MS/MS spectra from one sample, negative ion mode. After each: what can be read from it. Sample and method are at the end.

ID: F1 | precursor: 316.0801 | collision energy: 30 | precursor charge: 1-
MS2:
78.9574	161 "O3P-"
88.0388	255 "C3H6NO2-"
96.9683	1000 "H2O4P-"
129.9225	57
146.0811	62 "C6H12NO3- (loss of C3H7O6P)"
218.1042	470
219.1068	28
226.0894	76
241.0059	25
268.0129	24
271.0131	151
297.9938	24
Result: Tentative composition C9H19NO9P-. RT = 271 s

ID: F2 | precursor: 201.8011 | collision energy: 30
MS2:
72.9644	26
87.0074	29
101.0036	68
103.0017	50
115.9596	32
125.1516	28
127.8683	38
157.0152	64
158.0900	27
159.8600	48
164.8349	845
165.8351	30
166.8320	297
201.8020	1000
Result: Likely inorganic or metal-containing ion. RT = 272 s

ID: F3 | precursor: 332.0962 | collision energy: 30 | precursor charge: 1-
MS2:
68.9942	332
70.1039	94
104.0196	27
105.0158	64
112.9847	1000 "C2H2NaO4-"
225.0931	82
226.0891	507
227.0923	51
244.0979	53
270.0975	60
286.0779	26
314.1004	39
Result: Tentative composition C11H19NNaO9-. This ion alone may not settle the call. RT = 272 s

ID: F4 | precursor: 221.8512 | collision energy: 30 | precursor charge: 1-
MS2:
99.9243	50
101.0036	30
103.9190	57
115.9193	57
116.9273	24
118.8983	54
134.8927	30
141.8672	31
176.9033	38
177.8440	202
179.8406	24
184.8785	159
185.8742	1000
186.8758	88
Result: Likely inorganic or metal-containing ion. RT = 278 s

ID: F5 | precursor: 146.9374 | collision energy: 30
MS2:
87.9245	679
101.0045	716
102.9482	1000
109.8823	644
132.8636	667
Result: Likely inorganic or metal-containing ion. RT = 287 s

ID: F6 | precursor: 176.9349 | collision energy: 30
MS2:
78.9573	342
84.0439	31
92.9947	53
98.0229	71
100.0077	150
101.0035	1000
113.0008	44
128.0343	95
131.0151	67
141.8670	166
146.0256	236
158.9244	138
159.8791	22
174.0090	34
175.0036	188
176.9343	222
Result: Mass differences fit H3PO4 to 78.9573. RT = 287 s

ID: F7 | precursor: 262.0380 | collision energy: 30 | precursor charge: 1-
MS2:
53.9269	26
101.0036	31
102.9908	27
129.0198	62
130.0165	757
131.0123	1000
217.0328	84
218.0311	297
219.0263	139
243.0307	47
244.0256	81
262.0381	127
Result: Likely metal adduct ion. RT = 291 s

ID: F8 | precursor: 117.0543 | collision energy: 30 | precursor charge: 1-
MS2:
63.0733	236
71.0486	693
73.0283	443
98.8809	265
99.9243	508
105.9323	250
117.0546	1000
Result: Composition C5H9O3-; not identified further. RT = 298 s

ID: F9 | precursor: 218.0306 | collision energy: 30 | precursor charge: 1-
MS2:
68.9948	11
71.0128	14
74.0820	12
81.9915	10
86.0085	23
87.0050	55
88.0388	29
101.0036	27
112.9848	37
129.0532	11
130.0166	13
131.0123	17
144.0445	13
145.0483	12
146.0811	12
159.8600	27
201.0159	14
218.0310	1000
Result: Unassigned. RT = 300 s

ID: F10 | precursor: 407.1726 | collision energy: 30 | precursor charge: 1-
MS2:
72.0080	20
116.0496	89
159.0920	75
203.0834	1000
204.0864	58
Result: Composition C22H23N4O4-; not identified further. This ion alone may not settle the call. RT = 301 s

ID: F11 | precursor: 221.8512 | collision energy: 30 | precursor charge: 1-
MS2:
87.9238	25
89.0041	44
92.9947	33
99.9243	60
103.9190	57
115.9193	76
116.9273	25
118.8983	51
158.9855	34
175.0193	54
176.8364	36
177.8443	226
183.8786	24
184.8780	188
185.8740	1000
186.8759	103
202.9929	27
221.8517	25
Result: Likely inorganic or metal-containing ion. RT = 325 s

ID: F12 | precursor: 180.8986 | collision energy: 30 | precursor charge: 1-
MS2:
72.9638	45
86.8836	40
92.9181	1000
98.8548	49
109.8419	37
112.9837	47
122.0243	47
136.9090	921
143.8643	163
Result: Likely inorganic or metal-containing ion. RT = 327 s

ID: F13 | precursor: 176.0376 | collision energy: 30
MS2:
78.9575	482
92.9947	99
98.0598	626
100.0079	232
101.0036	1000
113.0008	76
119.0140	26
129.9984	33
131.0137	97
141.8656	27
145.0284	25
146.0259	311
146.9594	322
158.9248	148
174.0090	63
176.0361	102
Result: Mass differences fit CH2O to 146.0259, C2H5NO2 to 101.0036. RT = 332 s

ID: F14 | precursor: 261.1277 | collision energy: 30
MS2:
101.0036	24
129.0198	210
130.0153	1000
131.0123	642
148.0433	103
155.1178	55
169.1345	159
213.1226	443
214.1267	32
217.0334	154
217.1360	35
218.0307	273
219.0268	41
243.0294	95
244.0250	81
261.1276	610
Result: Mass differences fit CH4S to 213.1226. RT = 335 s

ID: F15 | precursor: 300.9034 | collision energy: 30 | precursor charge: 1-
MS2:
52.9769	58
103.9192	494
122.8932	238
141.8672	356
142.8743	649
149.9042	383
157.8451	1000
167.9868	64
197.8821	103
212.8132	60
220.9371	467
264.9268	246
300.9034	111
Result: Likely inorganic or metal-containing ion. RT = 335 s

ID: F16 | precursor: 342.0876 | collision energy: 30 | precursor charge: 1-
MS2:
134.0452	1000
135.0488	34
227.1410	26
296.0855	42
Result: Likely 5'-methylthioadenosine, CSCC1OC(n2cnc3c(N)ncnc32)C(O)C1O (C11H15N5O3S, [M+HCOO]-). RT = 336 s.
Possible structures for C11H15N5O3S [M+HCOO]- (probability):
0.82 5'-methylthioadenosine, CSCC1OC(n2cnc3c(N)ncnc32)C(O)C1O
0.18 other

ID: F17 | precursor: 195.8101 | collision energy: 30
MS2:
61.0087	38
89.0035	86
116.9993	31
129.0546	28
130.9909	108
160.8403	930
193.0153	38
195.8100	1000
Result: Likely inorganic or metal-containing ion. The spectrum may be mixed. RT = 345 s

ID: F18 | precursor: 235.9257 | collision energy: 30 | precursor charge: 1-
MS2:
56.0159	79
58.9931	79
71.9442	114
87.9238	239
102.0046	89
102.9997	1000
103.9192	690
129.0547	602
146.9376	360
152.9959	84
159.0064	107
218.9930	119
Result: Likely inorganic or metal-containing ion. RT = 350 s

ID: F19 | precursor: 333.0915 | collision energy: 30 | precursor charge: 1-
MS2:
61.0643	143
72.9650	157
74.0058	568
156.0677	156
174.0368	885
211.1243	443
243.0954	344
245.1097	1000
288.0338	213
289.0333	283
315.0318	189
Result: Candidate ion formulas, none certain: C16H17N2O4S- (47% of fragment height). Top candidate: [M-H]- of C16H18N2O4S. Under C16H17N2O4S-: main product ions: 245.1097 C14H17N2S-, 174.0368 C10H8NS-, 74.0058 C2H4NS-. RT = 351 s

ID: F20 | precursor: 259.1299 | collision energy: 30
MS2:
87.0074	34
102.9472	23
128.0344	1000 "C5H6NO3- (loss of C6H13NO2)"
129.0198	162
130.0857	580 "C6H12NO2- (loss of C5H7NO3)"
146.9373	64
154.9915	82
174.9974	134
179.1177	28
195.0043	30
197.1291	191
216.0385	41
223.1079	138
241.1198	186
242.0348	26
Result: Tentative composition C11H19N2O5-. The call may need more than this one scan. RT = 354 s

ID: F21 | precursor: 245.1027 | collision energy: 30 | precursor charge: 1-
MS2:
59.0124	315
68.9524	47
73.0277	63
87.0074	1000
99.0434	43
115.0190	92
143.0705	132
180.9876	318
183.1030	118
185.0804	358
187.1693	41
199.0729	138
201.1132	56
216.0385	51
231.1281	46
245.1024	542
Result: Mass differences fit C2H4O2 to 185.0804. RT = 356 s

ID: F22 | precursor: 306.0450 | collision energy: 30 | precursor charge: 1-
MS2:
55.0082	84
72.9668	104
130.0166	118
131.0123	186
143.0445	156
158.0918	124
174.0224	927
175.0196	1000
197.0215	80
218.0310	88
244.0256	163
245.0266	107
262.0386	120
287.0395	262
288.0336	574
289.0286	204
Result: No confident match or formula. RT = 364 s

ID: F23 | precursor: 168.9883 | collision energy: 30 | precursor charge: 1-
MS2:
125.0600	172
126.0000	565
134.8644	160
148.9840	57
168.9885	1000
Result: Likely inorganic or metal-containing ion. A better scan would help confirm this. RT = 366 s

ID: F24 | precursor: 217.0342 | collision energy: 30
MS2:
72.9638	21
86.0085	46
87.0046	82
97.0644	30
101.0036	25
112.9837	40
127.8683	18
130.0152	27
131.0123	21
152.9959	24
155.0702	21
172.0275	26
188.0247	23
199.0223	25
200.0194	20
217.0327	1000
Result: Mass differences fit H2O to 199.0223. RT = 377 s

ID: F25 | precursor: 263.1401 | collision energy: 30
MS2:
115.0858	428 "C5H11N2O- (loss of C9H8O2)"
116.0900	21
130.0166	111
131.0123	1000
147.0438	130 "C9H7O2- (loss of C5H12N2O)"
164.0708	78 "C9H10NO2- (loss of C5H9NO)"
218.0311	58
219.0265	266
219.1498	63
245.0229	99
263.1404	413 "precursor"
Result: Tentatively Valylphenylalanine, CC(C)C(N)C(=O)NC(Cc1ccccc1)C(=O)O or a related isomer (C14H20N2O3, [M-H]-). Class: Carboxylic acids and derivatives. The spectrum may be mixed. RT = 382 s.
Possible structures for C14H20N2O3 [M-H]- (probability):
0.64 Valylphenylalanine, CC(C)C(N)C(=O)NC(Cc1ccccc1)C(=O)O
0.36 other

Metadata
Organism or sample type: Homo sapiens
Acquired on: Agilent 6545 QTOF
Material: breast cancer cells
Extract: 80% methanol
Strain: MDA-MB-231
Genotype: KDM2B knockdown (shKDM2B)
Run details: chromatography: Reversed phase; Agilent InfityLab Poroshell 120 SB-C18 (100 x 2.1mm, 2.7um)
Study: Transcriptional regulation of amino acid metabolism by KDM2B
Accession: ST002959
